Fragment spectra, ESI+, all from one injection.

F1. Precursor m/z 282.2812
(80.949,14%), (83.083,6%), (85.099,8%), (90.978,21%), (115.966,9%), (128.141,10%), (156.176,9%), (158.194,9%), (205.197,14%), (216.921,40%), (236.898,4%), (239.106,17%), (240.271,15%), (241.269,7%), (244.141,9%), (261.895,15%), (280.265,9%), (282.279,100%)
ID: Losses from the precursor: C2H2O to 240.271. Composition C18H36NO+; not identified further. This scan alone may not settle the call. Some main peaks are unassigned, so the spectrum may be mixed. Elutes at 837 s.

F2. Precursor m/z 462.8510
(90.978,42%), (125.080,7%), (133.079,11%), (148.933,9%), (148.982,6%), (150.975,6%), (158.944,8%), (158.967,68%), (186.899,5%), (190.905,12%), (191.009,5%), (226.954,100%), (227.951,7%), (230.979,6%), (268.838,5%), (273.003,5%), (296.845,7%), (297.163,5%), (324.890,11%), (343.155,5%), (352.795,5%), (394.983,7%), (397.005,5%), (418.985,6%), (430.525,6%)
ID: Likely inorganic or metal-containing ion. Elutes at 837 s.

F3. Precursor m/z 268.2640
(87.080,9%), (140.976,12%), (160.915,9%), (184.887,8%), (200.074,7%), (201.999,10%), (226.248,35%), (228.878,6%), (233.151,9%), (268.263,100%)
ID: Ion formula probably C17H34NO+. This scan alone may not settle the call. Elutes at 839 s.

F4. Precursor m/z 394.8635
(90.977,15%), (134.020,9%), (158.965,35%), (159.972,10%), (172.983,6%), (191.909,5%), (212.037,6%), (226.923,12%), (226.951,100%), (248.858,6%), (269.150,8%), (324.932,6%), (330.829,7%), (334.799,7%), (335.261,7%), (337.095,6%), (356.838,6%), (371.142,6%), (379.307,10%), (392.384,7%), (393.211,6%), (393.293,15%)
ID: Reads as salt cluster ion (C3H7O8Cl2Na5K+). This scan alone may not settle the call. Elutes at 839 s.

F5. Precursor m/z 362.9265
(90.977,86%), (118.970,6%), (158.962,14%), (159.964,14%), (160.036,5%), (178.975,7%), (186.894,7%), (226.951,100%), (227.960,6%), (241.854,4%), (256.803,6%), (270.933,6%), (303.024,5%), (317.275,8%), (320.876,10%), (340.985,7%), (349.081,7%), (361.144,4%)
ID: Likely inorganic or metal-containing ion. Elutes at 840 s.

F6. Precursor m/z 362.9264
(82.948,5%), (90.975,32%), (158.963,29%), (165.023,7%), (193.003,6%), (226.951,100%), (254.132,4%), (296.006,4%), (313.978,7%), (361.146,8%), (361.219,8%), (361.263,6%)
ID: Likely inorganic or metal-containing ion. Elutes at 841 s.

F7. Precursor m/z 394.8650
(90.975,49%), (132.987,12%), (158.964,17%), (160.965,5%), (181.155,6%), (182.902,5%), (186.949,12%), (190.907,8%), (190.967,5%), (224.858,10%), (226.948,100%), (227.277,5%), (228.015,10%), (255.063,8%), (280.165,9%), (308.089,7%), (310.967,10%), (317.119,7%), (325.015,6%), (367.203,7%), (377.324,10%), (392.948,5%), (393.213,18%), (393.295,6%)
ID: Reads as salt cluster ion (C3H7O8Cl2Na5K+). This scan alone may not settle the call. Elutes at 841 s.

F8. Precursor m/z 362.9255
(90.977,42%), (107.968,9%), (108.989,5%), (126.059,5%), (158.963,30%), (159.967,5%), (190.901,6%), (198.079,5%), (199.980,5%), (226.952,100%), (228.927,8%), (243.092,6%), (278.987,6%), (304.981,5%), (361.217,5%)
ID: Likely inorganic or metal-containing ion. Elutes at 842 s.

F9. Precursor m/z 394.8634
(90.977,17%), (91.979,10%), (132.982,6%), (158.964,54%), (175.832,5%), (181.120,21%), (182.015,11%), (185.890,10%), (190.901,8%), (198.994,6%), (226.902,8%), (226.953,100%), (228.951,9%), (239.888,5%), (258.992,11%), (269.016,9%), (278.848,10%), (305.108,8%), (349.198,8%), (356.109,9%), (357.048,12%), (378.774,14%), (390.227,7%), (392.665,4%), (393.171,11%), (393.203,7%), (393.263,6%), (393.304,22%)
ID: Likely inorganic or metal-containing ion. This scan alone may not settle the call. Elutes at 844 s.

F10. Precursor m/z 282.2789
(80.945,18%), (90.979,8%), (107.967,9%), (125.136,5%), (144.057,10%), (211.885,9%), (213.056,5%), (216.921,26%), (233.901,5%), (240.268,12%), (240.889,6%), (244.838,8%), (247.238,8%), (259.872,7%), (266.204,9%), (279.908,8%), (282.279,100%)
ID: Losses from the precursor: C2H2O to 240.268. Composition C18H36NO+; not identified further. This scan alone may not settle the call. Elutes at 844 s.

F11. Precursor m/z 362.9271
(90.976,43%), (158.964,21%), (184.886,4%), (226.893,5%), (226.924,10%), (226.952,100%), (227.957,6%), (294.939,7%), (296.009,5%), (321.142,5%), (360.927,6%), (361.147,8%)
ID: Likely inorganic or metal-containing ion. Elutes at 845 s.

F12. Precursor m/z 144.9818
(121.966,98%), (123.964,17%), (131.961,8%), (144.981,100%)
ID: Likely inorganic or metal-containing ion. Elutes at 845 s.

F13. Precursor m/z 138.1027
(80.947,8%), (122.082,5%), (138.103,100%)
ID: Composition C7H12N3+; not identified further. This scan alone may not settle the call. Elutes at 845 s.

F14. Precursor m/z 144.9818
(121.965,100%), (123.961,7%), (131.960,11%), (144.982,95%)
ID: Likely inorganic or metal-containing ion. Elutes at 846 s.

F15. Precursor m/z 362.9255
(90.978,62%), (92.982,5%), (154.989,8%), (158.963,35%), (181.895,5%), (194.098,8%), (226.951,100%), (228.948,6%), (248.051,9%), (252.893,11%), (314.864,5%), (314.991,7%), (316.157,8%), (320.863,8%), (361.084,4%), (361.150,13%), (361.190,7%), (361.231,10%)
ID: Likely inorganic or metal-containing ion. Elutes at 847 s.

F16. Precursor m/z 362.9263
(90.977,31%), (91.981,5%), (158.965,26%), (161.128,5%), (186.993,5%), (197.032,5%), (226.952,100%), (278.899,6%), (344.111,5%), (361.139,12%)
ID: Likely inorganic or metal-containing ion. Elutes at 848 s.

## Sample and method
Organism or sample type: Citrus sinensis
Instrument: maXis 4G
Preparation in this study: Plant tissue extracted with ethanol; LC-MS on a Bruker maXis 4G QTOF, samples run in plates.
Dataset: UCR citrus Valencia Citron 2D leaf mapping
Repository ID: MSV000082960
